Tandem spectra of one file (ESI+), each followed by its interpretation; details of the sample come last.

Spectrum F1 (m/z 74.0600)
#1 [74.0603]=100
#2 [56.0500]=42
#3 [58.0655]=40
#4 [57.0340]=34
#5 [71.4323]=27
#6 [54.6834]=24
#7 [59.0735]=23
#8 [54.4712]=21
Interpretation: C3H8NO+; most likely C3H7NO as [M+H]+. No structure assigned. tR 67 s. Energy setting: 53.

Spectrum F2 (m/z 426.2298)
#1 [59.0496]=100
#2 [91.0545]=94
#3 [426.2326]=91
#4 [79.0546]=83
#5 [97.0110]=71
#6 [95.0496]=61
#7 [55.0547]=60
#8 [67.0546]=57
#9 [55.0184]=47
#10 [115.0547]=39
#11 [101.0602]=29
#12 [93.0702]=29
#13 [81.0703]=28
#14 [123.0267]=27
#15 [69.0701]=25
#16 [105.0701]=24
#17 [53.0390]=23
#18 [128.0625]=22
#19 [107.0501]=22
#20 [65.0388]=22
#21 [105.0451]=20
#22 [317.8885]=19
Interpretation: Tentative formulas, best first: C22H36NO5S+ (97% of fragment height). Under C22H36NO5S+: fragment formulas: 123.0267 C7H7S+, 115.0547 C9H7+, 107.0501 C7H7O+, 105.0701 C8H9+, 101.0602 C5H9O2+, 97.0110 C5H5S+, 95.0496 C6H7O+, 93.0702 C7H9+, 91.0545 C7H7+, 81.0703 C6H9+, 79.0546 C6H7+, 69.0701 C5H9+, 67.0546 C5H7+, 65.0388 C5H5+, 59.0496 C3H7O+, 55.0547 C4H7+, 55.0184 C3H3O+, 53.0390 C4H5+. tR 67 s. Energy setting: 53.

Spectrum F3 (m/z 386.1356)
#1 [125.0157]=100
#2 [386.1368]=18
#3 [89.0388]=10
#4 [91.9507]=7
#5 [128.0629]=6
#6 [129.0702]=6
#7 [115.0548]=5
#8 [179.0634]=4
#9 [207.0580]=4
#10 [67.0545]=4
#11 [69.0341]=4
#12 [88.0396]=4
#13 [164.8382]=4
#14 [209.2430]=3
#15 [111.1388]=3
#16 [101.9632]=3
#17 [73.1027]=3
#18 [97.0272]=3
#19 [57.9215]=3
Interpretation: Tentative formulas, best first: C18H25ClNO6+ (67% of fragment height). tR 67 s. Energy setting: 53.

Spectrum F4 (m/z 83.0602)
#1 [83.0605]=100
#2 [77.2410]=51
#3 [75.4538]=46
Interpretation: The ion is C4H7N2+. This scan alone may not settle the call. tR 70 s. Energy setting: 53.

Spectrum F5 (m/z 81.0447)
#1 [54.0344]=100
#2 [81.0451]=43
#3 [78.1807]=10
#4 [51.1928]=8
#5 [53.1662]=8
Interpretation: C4H5N2+; most likely C4H4N2 as [M+H]+. No structure assigned. This scan alone may not settle the call. tR 70 s. Energy setting: 53.
Assigned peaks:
  81.0451 = C4H5N2+ (precursor)
  54.0344 = C3H4N+ (loss of HCN)
Structure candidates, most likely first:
  Pyrimidine, c1cncnc1 as [M+H]+, p=0.31
  1H-imidazol-5-ylmethanol, OCc1cnc[nH]1 as [M+H-H2O]+, p=0.06
  Pyrazine, c1cnccn1 as [M+H]+, p=0.03
  something else, p=0.60

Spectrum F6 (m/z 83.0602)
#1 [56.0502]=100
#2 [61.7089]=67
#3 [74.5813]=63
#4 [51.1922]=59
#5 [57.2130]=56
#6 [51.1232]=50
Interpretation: The ion is C4H7N2+. This scan alone may not settle the call. Some main peaks are unassigned, so the spectrum may be mixed. tR 70 s. Energy setting: 53.

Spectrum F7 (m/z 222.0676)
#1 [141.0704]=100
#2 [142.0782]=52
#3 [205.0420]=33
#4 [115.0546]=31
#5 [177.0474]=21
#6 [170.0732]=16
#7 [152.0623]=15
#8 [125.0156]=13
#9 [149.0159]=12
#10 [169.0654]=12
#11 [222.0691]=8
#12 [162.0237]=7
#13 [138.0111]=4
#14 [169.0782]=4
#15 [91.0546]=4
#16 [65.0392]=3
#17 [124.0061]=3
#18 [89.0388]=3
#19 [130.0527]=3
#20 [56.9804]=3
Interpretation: Likely Dehydronorketamine, NC1(c2ccccc2Cl)CCC=CC1=O (C12H12ClNO, [M+H]+). Class: Benzene and substituted derivatives. tR 70 s. Energy setting: 53.
Assigned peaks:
  222.0691 = C12H13ClNO+ (precursor)
  205.0420 = C12H10ClO+ (loss of NH3)
  177.0474 = C11H10Cl+ (loss of CH3NO)
  169.0654 = C9H12ClN+•
  152.0623 = C12H8+•
  149.0159 = C9H6Cl+ (loss of C3H7NO)
  142.0782 = C11H10+•
  141.0704 = C11H9+ (loss of CH4ClNO)
  138.0111 = C7H5ClN+ (loss of C5H8O)
  125.0156 = C7H6Cl+ chlorobenzyl
  115.0546 = C9H7+
Structure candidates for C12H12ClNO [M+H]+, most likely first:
  Dehydronorketamine, NC1(c2ccccc2Cl)CCC=CC1=O, p=0.76
  something else, p=0.24

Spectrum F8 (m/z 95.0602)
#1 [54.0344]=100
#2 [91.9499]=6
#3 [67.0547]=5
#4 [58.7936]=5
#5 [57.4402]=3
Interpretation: The ion is C5H7N2+. tR 70 s. Energy setting: 53.
Assigned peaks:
  54.0344 = C3H4N+ (loss of C2H3N)

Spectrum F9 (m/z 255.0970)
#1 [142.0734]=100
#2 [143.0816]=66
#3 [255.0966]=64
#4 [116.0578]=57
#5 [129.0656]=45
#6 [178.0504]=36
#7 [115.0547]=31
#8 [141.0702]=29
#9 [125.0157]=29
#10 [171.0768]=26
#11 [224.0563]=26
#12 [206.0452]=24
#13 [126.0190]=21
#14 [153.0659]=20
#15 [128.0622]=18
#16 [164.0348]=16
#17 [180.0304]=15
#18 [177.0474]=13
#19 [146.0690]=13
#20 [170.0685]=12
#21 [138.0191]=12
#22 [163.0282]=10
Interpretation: Best ion formula, uncertain: C13H17ClNO2+. What was isolated is the M+1 isotope of that ion. tR 70 s. Energy setting: 53.

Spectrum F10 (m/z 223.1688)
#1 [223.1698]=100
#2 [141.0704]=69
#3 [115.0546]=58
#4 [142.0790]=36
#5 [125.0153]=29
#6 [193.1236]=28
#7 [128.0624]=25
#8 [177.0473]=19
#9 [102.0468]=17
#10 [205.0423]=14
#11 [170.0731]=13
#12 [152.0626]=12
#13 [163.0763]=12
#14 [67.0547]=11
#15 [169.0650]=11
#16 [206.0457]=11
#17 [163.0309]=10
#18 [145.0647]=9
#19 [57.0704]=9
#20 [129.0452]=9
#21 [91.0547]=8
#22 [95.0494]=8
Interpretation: Best ion formula, uncertain: C14H23O2+. tR 70 s. Energy setting: 53.

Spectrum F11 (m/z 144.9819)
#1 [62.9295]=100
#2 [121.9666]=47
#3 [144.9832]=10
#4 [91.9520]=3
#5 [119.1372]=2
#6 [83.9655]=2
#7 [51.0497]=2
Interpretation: Reads as inorganic or metal-containing ion. tR 70 s. Energy setting: 53.

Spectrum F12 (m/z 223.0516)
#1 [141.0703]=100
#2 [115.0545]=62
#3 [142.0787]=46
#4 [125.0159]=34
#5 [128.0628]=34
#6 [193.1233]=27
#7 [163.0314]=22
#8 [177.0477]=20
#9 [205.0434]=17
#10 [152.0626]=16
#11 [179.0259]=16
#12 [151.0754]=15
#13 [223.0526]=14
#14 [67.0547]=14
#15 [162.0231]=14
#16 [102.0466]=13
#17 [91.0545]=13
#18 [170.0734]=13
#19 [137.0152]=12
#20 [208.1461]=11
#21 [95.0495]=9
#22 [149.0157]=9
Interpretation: C12H12ClO2+; most likely C12H11ClO2 as [M+H]+. No structure assigned. The spectrum may be mixed. tR 71 s. Energy setting: 53.
Assigned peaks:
  223.0526 = C12H12ClO2+ (precursor)
  179.0259 = C10H8ClO+ (loss of C2H4O)
  177.0477 = C11H10Cl+ (loss of CH2O2)
  170.0734 = C12H10O+•
  163.0314 = C10H8Cl+ (loss of C2H4O2)
  162.0231 = C10H7Cl+•
  152.0626 = C12H8+•
  151.0754 = C9H11O2+ (loss of C3HCl)
  149.0157 = C9H6Cl+ (loss of C3H6O2)
  142.0787 = C11H10+•
  141.0703 = C11H9+ (loss of CH3ClO2)
  137.0152 = C8H6Cl+ (loss of C4H6O2)
  128.0628 = C10H8+•
  125.0159 = C7H6Cl+ (loss of C5H6O2)
  115.0545 = C9H7+
  102.0466 = C8H6+•
  95.0495 = C6H7O+
  91.0545 = C7H7+
  67.0547 = C5H7+

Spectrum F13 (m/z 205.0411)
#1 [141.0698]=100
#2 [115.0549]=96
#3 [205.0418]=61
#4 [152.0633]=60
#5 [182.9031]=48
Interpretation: Best ion formula, uncertain: C12H10ClO+. The spectrum may be mixed. tR 73 s. Energy setting: 53.
Assigned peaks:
  205.0418 = C12H10ClO+ (precursor)
  152.0633 = C12H8+•
  141.0698 = C11H9+ (loss of CHClO)
  115.0549 = C9H7+ (loss of C3H3ClO)
Structure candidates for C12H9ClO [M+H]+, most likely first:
  Oc1ccc(-c2ccc(Cl)cc2)cc1, p=0.33
  2-(1-chloronaphthalen-2-yl)acetaldehyde, O=CCc1ccc2ccccc2c1Cl, p=0.03
  something else, p=0.64

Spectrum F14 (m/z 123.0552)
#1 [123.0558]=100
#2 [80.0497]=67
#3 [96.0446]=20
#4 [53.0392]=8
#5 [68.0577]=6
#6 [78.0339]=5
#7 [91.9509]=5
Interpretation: Likely Nicotinamide, NC(=O)c1cccnc1 (C6H6N2O, [M+H]+). Class: Pyridines and derivatives. tR 73 s. Energy setting: 53.
Assigned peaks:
  123.0558 = C6H7N2O+ (precursor)
  96.0446 = C5H6NO+ (loss of HCN)
  80.0497 = C5H6N+ (loss of HNCO)
  78.0339 = C5H4N+ (loss of CH3NO)
  53.0392 = C4H5+ (loss of C2H2N2O)
Structure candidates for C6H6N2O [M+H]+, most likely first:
  Nicotinamide, NC(=O)c1cccnc1, p=0.87
  something else, p=0.13

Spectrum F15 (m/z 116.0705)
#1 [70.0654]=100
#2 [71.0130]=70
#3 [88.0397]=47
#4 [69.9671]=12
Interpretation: C5H10NO2+; most likely C5H9NO2 as [M+H]+. No structure assigned. tR 74 s. Energy setting: 53.
Assigned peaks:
  88.0397 = C3H6NO2+ (loss of C2H4)
  71.0130 = C3H3O2+ (loss of C2H7N)
  70.0654 = C4H8N+ (loss of CH2O2)
Structure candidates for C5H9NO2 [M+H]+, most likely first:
  Proline, O=C(O)C1CCCN1, p=0.41
  something else, p=0.59

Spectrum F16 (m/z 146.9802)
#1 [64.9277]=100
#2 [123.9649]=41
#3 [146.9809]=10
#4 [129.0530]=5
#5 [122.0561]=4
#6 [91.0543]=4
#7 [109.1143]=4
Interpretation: Reads as inorganic or metal-containing ion. tR 74 s. Energy setting: 53.

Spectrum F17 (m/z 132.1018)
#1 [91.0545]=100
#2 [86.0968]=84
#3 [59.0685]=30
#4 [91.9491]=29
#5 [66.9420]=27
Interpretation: C6H14NO2+; most likely C6H13NO2 as [M+H]+. No structure assigned. Some main peaks are unassigned, so the spectrum may be mixed. tR 74 s. Energy setting: 53.

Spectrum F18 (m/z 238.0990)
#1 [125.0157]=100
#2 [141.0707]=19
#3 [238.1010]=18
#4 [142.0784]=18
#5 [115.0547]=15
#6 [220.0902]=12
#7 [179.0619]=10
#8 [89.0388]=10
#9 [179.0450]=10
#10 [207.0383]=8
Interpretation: [M+H]+ of C13H16ClNO; best candidate, uncertain: Ketamine, CNC1(c2ccccc2Cl)CCCCC1=O. Class: Benzene and substituted derivatives. tR 77 s. Energy setting: 53.
Assigned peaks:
  238.1010 = C13H17ClNO+ (precursor)
  220.0902 = C13H15ClN+ (loss of H2O)
  179.0619 = C11H12Cl+ (loss of C2H5NO)
  142.0784 = C11H10+•
  141.0707 = C11H9+ (loss of C2H8ClNO)
  125.0157 = C7H6Cl+
  115.0547 = C9H7+
  89.0388 = C7H5+
Structure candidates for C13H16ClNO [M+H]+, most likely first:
  Ketamine, CNC1(c2ccccc2Cl)CCCCC1=O, p=0.63
  1-(2-chlorophenyl)-2-methyliminocyclohexan-1-ol, CN=C1CCCCC1(O)c1ccccc1Cl, p=0.07
  something else, p=0.30

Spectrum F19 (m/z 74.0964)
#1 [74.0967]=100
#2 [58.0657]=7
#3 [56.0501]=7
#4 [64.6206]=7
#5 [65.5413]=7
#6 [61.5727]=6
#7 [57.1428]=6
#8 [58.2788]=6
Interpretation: The ion is C4H12N+. This scan alone may not settle the call. tR 77 s. Energy setting: 53.

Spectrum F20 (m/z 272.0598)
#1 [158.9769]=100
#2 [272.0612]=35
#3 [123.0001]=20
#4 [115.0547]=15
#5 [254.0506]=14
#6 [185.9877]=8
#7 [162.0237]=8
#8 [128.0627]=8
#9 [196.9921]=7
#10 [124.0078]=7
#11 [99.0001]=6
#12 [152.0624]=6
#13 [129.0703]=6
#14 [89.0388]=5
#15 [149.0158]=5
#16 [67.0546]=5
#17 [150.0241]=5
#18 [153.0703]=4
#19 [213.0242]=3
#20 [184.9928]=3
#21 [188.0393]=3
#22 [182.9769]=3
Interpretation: C13H16Cl2NO+; most likely C13H15Cl2NO as [M+H]+. No structure assigned. Class: Benzene and substituted derivatives. tR 77 s. Energy setting: 53.
Assigned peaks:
  272.0612 = C13H16Cl2NO+ (precursor)
  254.0506 = C13H14Cl2N+ (loss of H2O)
  196.9921 = C10H7Cl2+ (loss of C3H9NO)
  185.9877 = C8H6Cl2N+ (loss of C5H10O)
  158.9769 = C7H5Cl2+
  149.0158 = C9H6Cl+
  129.0703 = C10H9+
  123.0001 = C7H4Cl+
  115.0547 = C9H7+
  99.0001 = C5H4Cl+
  89.0388 = C7H5+
  67.0546 = C5H7+
Structure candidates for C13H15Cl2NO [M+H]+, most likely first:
  CNC1(c2cccc(Cl)c2Cl)CCCCC1=O (in silico), p=0.09
  CNC1(c2ccc(Cl)c(Cl)c2)CCCCC1=O (in silico), p=0.05
  something else, p=0.86

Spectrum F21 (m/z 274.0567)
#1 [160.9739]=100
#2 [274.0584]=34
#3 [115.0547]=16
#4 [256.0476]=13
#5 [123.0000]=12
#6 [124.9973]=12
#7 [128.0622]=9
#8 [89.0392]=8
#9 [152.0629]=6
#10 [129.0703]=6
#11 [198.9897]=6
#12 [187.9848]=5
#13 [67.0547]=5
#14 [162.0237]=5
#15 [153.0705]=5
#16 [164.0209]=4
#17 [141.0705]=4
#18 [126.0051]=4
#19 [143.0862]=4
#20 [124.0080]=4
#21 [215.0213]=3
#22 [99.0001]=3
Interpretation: Best ion formula, uncertain: C13H16Cl2NO+. What was isolated is the M+2 isotope of that ion. tR 77 s. Energy setting: 53.

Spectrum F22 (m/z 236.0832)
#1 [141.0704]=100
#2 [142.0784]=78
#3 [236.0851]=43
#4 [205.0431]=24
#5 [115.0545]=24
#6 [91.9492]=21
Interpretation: The ion is C13H15ClNO+. Class: Benzene and substituted derivatives. This scan alone may not settle the call. tR 77 s. Energy setting: 53.
Assigned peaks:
  236.0851 = C13H15ClNO+ (precursor)
  205.0431 = C12H10ClO+ (loss of CH5N)
  142.0784 = C11H10+•
  141.0704 = C11H9+ (loss of C2H6ClNO)
  115.0545 = C9H7+

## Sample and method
Organism: Rattus norvegicus
Instrument: Thermo Q Exactive Orbitrap
Health: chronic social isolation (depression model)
Treatment: fluoxetine
Material: serum
Dose: 15 mg/kg/day
Time: 3 weeks treatment
Sample metadata: group: Chronic social isolation
Study: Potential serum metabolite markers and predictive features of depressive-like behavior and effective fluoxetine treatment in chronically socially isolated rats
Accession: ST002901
